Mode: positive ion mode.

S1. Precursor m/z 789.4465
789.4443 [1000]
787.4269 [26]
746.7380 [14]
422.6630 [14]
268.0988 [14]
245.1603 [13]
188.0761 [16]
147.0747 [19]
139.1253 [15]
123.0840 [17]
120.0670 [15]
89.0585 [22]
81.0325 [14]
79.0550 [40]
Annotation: Best ion formula, uncertain: C34H70NaO18+. Another ion of the same compound would help confirm this. Retention time: 142 s.

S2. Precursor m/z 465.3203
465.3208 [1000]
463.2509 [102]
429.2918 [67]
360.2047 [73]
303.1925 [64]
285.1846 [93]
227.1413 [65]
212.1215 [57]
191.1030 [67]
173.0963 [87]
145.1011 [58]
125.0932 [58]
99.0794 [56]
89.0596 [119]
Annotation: [M+H]+ of C27H44O6; best candidate, uncertain: Ecdysone, CC(C(O)CCC(C)(C)O)C1CCC2(O)C3=CC(=O)C4CC(O)C(O)CC4(C)C3CCC12C. Retention time: 151 s.

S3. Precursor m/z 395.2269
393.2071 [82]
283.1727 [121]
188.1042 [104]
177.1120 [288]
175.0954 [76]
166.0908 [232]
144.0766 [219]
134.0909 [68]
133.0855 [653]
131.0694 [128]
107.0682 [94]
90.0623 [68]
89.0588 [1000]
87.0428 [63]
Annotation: Likely magnesium adduct ion: MgC18H33N3O5+. Estimated probability 0.52. Retention time: 140 s.

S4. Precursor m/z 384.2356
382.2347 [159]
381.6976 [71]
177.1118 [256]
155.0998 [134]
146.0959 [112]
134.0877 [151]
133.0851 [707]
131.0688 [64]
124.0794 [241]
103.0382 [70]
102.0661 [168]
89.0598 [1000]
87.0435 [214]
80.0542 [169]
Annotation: Low-mass fragments fit 146.0959 C10H12N+, 103.0382 C4H7O3+, 102.0661 C3H8N3O+, 89.0598 C4H9O2+, 87.0435 C4H7O2+. Formula: undetermined. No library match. Retention time: 140 s.

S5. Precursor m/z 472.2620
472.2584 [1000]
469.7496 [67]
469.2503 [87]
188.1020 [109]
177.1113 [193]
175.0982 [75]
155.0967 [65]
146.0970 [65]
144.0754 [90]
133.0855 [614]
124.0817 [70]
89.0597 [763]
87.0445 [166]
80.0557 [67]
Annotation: Low-mass fragments fit 133.0855 C6H13O3+, 89.0597 C4H9O2+, 87.0445 C4H7O2+. Formula: undetermined. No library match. Retention time: 148 s.

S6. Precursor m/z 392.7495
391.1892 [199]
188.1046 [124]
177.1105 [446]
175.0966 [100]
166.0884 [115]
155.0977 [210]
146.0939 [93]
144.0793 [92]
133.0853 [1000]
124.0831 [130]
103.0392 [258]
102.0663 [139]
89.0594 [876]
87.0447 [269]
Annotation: Low-mass fragments fit 103.0392 C4H7O3+, 89.0594 C4H9O2+. Formula: undetermined. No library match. Retention time: 141 s.

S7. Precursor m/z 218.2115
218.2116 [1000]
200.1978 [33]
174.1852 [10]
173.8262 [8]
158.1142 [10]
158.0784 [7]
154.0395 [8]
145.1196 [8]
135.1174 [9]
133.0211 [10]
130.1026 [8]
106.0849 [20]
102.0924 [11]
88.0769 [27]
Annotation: Likely formula C12H27NO2 ([M+H]+, ion C12H28NO2+). Retention time: 145 s.

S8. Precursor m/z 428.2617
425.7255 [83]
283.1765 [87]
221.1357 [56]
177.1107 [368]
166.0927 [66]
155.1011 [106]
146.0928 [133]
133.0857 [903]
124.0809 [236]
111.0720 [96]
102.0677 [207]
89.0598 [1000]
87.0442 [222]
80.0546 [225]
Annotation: Low-mass fragments fit 133.0857 C6H13O3+, 89.0598 C4H9O2+, 87.0442 C4H7O2+. Formula: undetermined. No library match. Retention time: 145 s.

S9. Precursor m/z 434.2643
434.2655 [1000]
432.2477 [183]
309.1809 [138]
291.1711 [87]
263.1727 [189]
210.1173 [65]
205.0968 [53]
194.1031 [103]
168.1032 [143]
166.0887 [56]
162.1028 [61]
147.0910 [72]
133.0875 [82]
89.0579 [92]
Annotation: Best ion formula, uncertain: C23H36N3O5+. Estimated probability 0.68. Retention time: 154 s.
Assigned peaks: m/z 434.2655 precursor; m/z 309.1809 C16H25N2O4+; m/z 205.0968 C11H13N2O2+; m/z 162.1028 C9H12N3+; m/z 147.0910 C9H11N2+

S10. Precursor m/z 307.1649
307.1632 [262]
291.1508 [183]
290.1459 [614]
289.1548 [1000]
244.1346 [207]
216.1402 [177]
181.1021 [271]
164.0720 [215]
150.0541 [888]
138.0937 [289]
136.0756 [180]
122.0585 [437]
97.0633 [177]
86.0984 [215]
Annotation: Likely formula C16H22N2O4 ([M+H]+, ion C16H23N2O4+). Retention time: 151 s.

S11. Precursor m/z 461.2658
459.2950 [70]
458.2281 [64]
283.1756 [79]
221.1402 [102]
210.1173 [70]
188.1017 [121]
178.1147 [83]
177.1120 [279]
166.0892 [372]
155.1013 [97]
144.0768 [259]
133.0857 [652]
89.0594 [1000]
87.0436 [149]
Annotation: Low-mass fragments fit 133.0857 C6H13O3+, 89.0594 C4H9O2+, 87.0436 C4H7O2+. Formula: undetermined. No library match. Retention time: 146 s.

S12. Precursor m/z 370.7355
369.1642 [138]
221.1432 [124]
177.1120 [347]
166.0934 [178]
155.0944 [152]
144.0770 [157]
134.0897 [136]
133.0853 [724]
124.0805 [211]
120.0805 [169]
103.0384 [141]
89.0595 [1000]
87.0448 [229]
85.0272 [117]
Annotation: Low-mass fragments fit 120.0805 C8H10N+, 103.0384 C4H7O3+, 89.0595 C4H9O2+. Formula: undetermined. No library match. Retention time: 140 s.

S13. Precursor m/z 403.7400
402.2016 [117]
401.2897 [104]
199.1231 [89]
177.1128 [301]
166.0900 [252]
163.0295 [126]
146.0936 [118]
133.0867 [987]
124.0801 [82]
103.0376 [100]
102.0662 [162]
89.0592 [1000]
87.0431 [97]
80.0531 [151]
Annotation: Low-mass fragments fit 102.0662 C3H8N3O+, 89.0592 C4H9O2+. Formula: undetermined. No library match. Retention time: 142 s.

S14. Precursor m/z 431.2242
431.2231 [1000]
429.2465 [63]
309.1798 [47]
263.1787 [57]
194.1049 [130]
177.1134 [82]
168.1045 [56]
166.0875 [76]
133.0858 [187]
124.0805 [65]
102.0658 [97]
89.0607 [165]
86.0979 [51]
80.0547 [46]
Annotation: Low-mass fragments fit 133.0858 C6H13O3+, 102.0658 C3H8N3O+. Formula: undetermined. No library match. Retention time: 156 s.

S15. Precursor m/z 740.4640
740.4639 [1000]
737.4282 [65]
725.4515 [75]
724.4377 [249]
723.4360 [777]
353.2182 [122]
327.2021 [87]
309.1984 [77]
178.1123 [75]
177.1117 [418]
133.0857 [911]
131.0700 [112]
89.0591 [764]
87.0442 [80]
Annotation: [M+NH4]+ of C32H66O17; best candidate, uncertain: HO-PEG16-OH, OCCOCCOCCOCCOCCOCCOCCOCCOCCOCCOCCOCCOCCOCCOCCOCCO. Class: Organooxygen compounds. Estimated probability 0.65. Retention time: 139 s.
Ranked candidates for C32H66O17 [M+NH4]+: HO-PEG16-OH, OCCOCCOCCOCCOCCOCCOCCOCCOCCOCCOCCOCCOCCOCCOCCOCCO (0.65); not listed (0.35)
Assigned peaks: m/z 740.4639 precursor; m/z 723.4360 C32H67O17+ (NH3 lost); m/z 353.2182 C19H31NO5+•; m/z 327.2021 C14H31O8+; m/z 177.1117 C8H17O4+; m/z 133.0857 C6H13O3+; m/z 131.0700 C6H11O3+; m/z 89.0591 C4H9O2+; m/z 87.0442 C4H7O2+

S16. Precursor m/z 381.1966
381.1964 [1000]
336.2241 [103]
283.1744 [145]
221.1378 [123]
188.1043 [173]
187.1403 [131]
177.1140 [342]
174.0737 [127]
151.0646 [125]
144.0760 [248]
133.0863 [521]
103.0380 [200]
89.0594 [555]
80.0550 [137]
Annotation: Low-mass fragments fit 144.0760 C5H10N3O2+, 133.0863 C6H13O3+, 103.0380 C4H7O3+, 89.0594 C4H9O2+. Formula: undetermined. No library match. Retention time: 140 s.

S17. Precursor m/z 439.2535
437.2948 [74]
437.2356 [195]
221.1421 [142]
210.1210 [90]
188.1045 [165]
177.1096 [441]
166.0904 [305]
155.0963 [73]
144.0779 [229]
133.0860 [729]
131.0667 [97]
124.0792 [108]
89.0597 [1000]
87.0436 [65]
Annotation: Low-mass fragments fit 133.0860 C6H13O3+, 89.0597 C4H9O2+, 87.0436 C4H7O2+. Formula: undetermined. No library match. Retention time: 146 s.

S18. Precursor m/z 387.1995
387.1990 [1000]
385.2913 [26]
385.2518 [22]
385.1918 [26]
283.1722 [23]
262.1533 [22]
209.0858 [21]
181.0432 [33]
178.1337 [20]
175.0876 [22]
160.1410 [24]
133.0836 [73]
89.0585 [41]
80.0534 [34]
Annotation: Formula: undetermined. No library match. Retention time: 154 s.

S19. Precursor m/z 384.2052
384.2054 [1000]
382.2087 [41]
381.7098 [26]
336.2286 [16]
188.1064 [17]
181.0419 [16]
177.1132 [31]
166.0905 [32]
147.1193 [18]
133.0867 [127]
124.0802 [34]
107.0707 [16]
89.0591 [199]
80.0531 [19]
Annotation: Low-mass fragments fit 107.0707 C4H11O3+, 89.0591 C4H9O2+. Formula: undetermined. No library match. Retention time: 139 s.

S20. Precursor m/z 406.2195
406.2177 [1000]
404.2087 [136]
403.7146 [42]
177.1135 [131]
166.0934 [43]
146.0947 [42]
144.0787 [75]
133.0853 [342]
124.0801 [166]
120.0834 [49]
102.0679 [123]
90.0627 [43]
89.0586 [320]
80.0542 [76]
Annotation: Best ion formula, uncertain: C20H33NNaO6+. Another ion of the same compound would help confirm this. Estimated probability 0.88. Retention time: 142 s.
Assigned peaks: m/z 406.2177 precursor; m/z 177.1135 C11H15NO+•; m/z 146.0947 C8H13NNa+; m/z 144.0787 C8H11NNa+; m/z 133.0853 C6H13O3+; m/z 89.0586 C4H9O2+

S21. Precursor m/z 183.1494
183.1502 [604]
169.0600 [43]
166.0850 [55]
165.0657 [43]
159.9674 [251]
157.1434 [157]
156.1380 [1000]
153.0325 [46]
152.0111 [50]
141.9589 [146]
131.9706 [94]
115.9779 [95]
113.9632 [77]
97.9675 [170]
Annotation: Best ion formula, uncertain: C10H19N2O+. Estimated probability 0.59. Retention time: 138 s.
Assigned peaks: m/z 183.1502 precursor; m/z 156.1380 C9H18NO+ (HCN lost)

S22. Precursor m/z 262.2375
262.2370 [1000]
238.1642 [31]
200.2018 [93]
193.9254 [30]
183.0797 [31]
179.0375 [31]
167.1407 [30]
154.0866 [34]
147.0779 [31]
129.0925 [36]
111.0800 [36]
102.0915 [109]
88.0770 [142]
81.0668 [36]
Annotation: Best ion formula, uncertain: C14H32NO3+. Retention time: 150 s.

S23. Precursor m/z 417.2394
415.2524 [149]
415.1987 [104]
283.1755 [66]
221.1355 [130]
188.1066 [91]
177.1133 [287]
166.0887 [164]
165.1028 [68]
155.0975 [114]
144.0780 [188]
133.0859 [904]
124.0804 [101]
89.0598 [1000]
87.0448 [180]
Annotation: Low-mass fragments fit 133.0859 C6H13O3+, 89.0598 C4H9O2+. Formula: undetermined. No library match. Retention time: 144 s.

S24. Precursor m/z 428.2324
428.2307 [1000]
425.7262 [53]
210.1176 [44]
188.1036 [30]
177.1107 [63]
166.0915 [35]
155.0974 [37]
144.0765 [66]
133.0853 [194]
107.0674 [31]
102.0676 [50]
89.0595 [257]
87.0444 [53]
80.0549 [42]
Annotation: Low-mass fragments fit 144.0765 C5H10N3O2+, 89.0595 C4H9O2+, 87.0444 C4H7O2+. Formula: undetermined. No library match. Retention time: 144 s.

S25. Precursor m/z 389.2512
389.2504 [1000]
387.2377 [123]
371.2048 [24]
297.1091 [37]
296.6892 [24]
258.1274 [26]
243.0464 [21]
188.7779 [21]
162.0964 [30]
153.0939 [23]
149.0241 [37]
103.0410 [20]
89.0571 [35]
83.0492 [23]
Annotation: Low-mass fragments fit 83.0492 C5H7O+. Formula: undetermined. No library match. Retention time: 149 s.

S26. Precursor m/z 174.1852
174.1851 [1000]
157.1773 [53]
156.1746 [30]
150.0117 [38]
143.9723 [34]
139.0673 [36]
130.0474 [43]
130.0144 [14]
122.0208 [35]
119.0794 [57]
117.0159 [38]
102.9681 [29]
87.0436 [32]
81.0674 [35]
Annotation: Likely formula C10H23NO ([M+H]+, ion C10H24NO+). Retention time: 144 s.

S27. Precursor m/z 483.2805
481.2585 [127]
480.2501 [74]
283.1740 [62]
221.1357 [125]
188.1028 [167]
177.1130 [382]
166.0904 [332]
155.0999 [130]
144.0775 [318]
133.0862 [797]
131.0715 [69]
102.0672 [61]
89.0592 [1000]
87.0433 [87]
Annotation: Low-mass fragments fit 133.0862 C6H13O3+, 89.0592 C4H9O2+, 87.0433 C4H7O2+. Formula: undetermined. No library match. Retention time: 148 s.

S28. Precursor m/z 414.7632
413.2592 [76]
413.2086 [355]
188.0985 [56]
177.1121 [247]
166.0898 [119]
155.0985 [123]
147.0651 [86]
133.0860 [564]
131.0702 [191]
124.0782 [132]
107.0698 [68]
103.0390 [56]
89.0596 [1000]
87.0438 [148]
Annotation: Low-mass fragments fit 147.0651 C6H11O4+, 133.0860 C6H13O3+, 131.0702 C6H11O3+, 107.0698 C4H11O3+, 103.0390 C4H7O3+, 89.0596 C4H9O2+, 87.0438 C4H7O2+. Formula: undetermined. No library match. Retention time: 143 s.

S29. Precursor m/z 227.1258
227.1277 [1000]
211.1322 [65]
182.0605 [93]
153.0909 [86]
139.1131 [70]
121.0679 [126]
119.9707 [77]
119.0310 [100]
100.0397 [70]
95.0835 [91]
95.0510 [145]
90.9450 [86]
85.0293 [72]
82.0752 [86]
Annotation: Mass differences fit C5H8O4 to 95.0835. Formula: undetermined. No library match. Retention time: 156 s.

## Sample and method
Organism: Homo sapiens
Instrument: maXis
Preparation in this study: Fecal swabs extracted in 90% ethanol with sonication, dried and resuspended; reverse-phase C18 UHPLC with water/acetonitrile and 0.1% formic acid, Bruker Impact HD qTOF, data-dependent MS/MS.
Material: feces (swab extract)
Extract: 90% ethanol
Project: AMG 500 09202016
Repository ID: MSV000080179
